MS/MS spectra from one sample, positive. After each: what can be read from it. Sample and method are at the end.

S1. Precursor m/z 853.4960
109.0291 | 153 C6H5O2+; 127.0393 | 164 C6H7O3+; 169.0499 | 196 C8H9O4+; 187.0607 | 214 C8H11O5+; 229.0714 | 84 C10H13O6+; 247.0821 | 308 C10H15O7+; 437.1951 | 1000 C26H29O6+; 438.1989 | 301; 439.3590 | 84 C30H47O2+; 457.3687 | 74 C30H49O3+
Annotation: Ion C45H73O15+, likely [M+H]+ of C45H72O15; structure open. Likely class: Prenol lipids. It comes off at 346 s.

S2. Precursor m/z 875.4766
187.0608 | 19 C8H11O5+; 792.9273 | 18; 875.4767 | 1000 C45H72NaO15+ precursor
Annotation: Best ion formula, uncertain: C45H72NaO15+. A better scan would help confirm this. It comes off at 348 s.

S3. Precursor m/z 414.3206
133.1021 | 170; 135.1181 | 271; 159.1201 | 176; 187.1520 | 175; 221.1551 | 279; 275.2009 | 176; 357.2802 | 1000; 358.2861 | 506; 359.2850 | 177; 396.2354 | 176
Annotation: Best ion formula, uncertain: C23H44NO5+. A better scan would help confirm this. Much of the strong signal is not assigned to this ion. It comes off at 356 s.

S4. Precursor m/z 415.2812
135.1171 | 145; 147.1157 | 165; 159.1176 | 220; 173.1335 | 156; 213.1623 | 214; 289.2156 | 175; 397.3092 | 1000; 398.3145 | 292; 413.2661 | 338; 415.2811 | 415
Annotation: Composition C24H40NaO4+; not identified further. Possibly formed in the source. It comes off at 362 s.

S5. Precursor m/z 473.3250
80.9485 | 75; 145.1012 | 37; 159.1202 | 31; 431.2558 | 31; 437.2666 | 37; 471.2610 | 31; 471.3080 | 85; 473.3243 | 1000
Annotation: Best ion formula, uncertain: C27H46NaO5+. A better scan would help confirm this. It comes off at 363 s.

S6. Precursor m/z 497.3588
135.1164 | 100 C10H15+; 149.1332 | 146 C11H17+; 175.1485 | 100 C13H19+; 189.1670 | 120; 191.1792 | 74 C14H23+; 201.1665 | 106; 219.1735 | 121 C13H24NaO+; 245.1923 | 83; 421.3493 | 82 C30H45O+ loss of H5NaO3; 497.3615 | 1000 C30H50NaO4+ precursor
Annotation: Best ion formula, uncertain: C30H50NaO4+. A better scan would help confirm this. It comes off at 383 s.

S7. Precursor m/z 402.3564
115.9569 | 65; 147.1179 | 55 C11H15+; 213.1657 | 77; 283.2626 | 1000 C18H35O2+; 284.2661 | 122; 311.2920 | 70; 367.3011 | 61; 402.3622 | 92 C23H48NO4+ precursor
Annotation: Best ion formula, uncertain: C23H48NO4+. It comes off at 401 s.

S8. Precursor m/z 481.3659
149.1332 | 378 C11H17+; 161.1339 | 332 C12H17+; 163.1488 | 568 C12H19+; 177.1640 | 342 C13H21+; 203.1790 | 393 C15H23+; 215.1812 | 380 C16H23+; 229.1960 | 369 C17H25+; 423.3640 | 627 C30H47O+ loss of H3NaO2; 441.3716 | 372; 481.3659 | 1000 C30H50NaO3+ precursor
Annotation: Ion C30H50NaO3+, likely [M+Na]+ of C30H50O3; structure open. It comes off at 437 s.

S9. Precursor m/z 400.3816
115.9625 | 63; 133.9739 | 51; 185.0982 | 46; 188.1060 | 58; 311.2956 | 1000 C20H39O2+ loss of C4H11NO; 312.2997 | 199; 313.3007 | 70; 373.1939 | 60; 388.2049 | 50; 400.3790 | 148 C24H50NO3+ precursor
Annotation: Composition C24H50NO3+; not identified further. A better scan would help confirm this. It comes off at 453 s.

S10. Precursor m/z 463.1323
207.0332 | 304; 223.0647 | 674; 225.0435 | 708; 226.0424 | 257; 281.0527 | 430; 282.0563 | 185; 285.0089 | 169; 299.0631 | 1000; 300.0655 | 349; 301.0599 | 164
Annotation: Unassigned. It comes off at 464 s.

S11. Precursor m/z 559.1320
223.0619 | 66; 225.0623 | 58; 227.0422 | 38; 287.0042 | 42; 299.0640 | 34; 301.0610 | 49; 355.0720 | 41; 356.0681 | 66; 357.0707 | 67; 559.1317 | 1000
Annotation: Likely siloxane background ion. A better scan would help confirm this. It comes off at 504 s.

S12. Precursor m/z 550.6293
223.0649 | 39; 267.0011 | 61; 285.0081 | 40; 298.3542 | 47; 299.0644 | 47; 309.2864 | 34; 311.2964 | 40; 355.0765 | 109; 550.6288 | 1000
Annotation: Likely siloxane background ion. It comes off at 510 s.

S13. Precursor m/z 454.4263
121.1023 | 97 C9H13+; 138.1280 | 679 C9H16N+; 166.1231 | 667 C10H16NO+; 167.1259 | 110; 184.1340 | 463 C10H18NO2+; 268.3021 | 159 C18H38N+; 270.3161 | 1000 C18H40N+; 271.3188 | 226; 408.4214 | 269 C27H54NO+ loss of CH2O2; 436.4155 | 225 C28H54NO2+ loss of H2O
Annotation: Tentatively 10-(octadecylamino)-10-oxodecanoic acid, CCCCCCCCCCCCCCCCCCNC(=O)CCCCCCCCC(=O)O or a related isomer (C28H55NO3, [M+H]+). Likely class: Fatty Acyls. It comes off at 550 s.
Structure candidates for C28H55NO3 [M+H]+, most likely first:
10-(octadecylamino)-10-oxodecanoic acid, CCCCCCCCCCCCCCCCCCNC(=O)CCCCCCCCC(=O)O: 0.69
other: 0.31

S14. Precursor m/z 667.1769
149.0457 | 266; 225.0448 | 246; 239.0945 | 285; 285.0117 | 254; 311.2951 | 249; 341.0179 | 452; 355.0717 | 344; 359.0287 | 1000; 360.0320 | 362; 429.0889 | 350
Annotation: Likely siloxane background ion. It comes off at 568 s.

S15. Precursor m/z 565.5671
281.2954 | 159 C18H37N2+; 282.2801 | 952 C18H36NO+; 283.2832 | 198; 299.3064 | 213 C18H39N2O+; 309.3275 | 160 C20H41N2+; 310.3114 | 1000 C20H40NO+; 311.3152 | 218; 327.3382 | 222 C20H43N2O+; 328.3414 | 55; 565.5660 | 74 C36H73N2O2+ precursor
Annotation: [M+H]+ of C36H72N2O2; probably N-[2-(hexadecanoylamino)ethyl]octadecanamide, CCCCCCCCCCCCCCCCCC(=O)NCCNC(=O)CCCCCCCCCCCCCCC or a near isomer. Likely class: Fatty Acyls. It comes off at 584 s.
Structure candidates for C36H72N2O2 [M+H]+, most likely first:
N-[2-(hexadecanoylamino)ethyl]octadecanamide, CCCCCCCCCCCCCCCCCC(=O)NCCNC(=O)CCCCCCCCCCCCCCC: 0.73
other: 0.27

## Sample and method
Sample origin: Acinonyx jubatus
MS platform: maXis
Extract: 50% methanol
Material: feces
Treatment: beef-only diet
Method: C18 UHPLC, maXis Q-TOF, positive mode
Title: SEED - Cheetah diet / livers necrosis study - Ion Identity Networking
